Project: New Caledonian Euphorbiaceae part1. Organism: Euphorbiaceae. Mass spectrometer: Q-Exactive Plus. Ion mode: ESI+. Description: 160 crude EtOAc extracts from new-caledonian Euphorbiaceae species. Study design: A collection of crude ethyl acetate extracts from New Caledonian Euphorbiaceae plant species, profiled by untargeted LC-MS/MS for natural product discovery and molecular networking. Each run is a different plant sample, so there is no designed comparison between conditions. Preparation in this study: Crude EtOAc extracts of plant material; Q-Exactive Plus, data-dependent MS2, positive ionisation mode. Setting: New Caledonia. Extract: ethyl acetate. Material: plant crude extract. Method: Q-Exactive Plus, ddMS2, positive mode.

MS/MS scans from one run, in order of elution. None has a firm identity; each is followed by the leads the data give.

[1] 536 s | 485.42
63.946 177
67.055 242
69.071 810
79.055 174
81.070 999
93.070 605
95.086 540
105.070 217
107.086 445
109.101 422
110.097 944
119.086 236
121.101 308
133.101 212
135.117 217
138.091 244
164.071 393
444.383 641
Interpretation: Small ions: 138.091 C8H12NO+, 119.086 C9H11+, 110.097 C7H12N+, 109.101 C8H13+, 107.086 C8H11+, 105.070 C8H9+, 95.086 C7H11+, 93.070 C7H9+, 81.070 C6H9+, 79.055 C6H7+.

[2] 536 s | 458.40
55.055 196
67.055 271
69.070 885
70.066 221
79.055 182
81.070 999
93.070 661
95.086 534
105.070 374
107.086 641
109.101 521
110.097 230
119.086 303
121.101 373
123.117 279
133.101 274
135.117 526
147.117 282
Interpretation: Small ions: 147.117 C11H15+, 123.117 C9H15+, 119.086 C9H11+, 110.097 C7H12N+, 109.101 C8H13+, 107.086 C8H11+, 105.070 C8H9+, 95.086 C7H11+, 93.070 C7H9+, 81.070 C6H9+, 79.055 C6H7+.

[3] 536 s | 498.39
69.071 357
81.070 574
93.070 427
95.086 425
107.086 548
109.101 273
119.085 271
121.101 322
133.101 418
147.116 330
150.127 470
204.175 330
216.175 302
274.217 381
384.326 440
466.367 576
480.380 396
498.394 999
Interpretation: Small ions: 150.127 C10H16N+, 119.085 C9H11+, 109.101 C8H13+, 107.086 C8H11+, 95.086 C7H11+, 93.070 C7H9+, 81.070 C6H9+.

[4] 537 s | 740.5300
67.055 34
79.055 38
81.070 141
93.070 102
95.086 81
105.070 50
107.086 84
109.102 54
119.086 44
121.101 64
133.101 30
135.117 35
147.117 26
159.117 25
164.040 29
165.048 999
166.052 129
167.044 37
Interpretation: Small ions: 109.102 C8H13+, 107.086 C8H11+, 95.086 C7H11+, 93.070 C7H9+.

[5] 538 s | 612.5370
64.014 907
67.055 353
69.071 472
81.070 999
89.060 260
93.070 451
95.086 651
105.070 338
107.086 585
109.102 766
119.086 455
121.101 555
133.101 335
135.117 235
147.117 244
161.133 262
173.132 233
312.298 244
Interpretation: Small ions: 173.132 C13H17+, 161.133 C12H17+, 147.117 C11H15+, 119.086 C9H11+, 109.102 C8H13+, 107.086 C8H11+, 105.070 C8H9+, 93.070 C7H9+, 89.060 C4H9O2+. Possible markers: 89.060 (polyethylene glycol unit).

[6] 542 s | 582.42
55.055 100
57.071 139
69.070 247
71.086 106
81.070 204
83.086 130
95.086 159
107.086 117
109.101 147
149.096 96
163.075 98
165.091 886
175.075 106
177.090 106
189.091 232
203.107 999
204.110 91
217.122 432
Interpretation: Small ions: 109.101 C8H13+, 107.086 C8H11+, 95.086 C7H11+, 83.086 C6H11+, 81.070 C6H9+, 71.086 C5H11+.

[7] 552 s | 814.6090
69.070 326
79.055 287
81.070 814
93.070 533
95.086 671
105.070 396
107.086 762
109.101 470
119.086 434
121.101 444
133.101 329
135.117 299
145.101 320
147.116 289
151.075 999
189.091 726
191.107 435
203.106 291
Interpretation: Small ions: 145.101 C11H13+, 119.086 C9H11+, 109.101 C8H13+, 107.086 C8H11+, 105.070 C8H9+, 95.086 C7H11+, 93.070 C7H9+, 81.070 C6H9+, 79.055 C6H7+, 69.070 C5H9+.

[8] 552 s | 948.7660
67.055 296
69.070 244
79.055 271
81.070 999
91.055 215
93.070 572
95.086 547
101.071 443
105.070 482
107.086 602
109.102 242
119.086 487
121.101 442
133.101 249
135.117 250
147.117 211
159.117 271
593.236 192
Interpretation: Small ions: 159.117 C12H15+, 147.117 C11H15+, 119.086 C9H11+, 109.102 C8H13+, 107.086 C8H11+, 105.070 C8H9+, 101.071 C4H9N2O+, 95.086 C7H11+, 93.070 C7H9+, 91.055 C7H7+, 81.070 C6H9+, 79.055 C6H7+, 69.070 C5H9+. Possible markers: 91.055 (benzyl or tropylium).
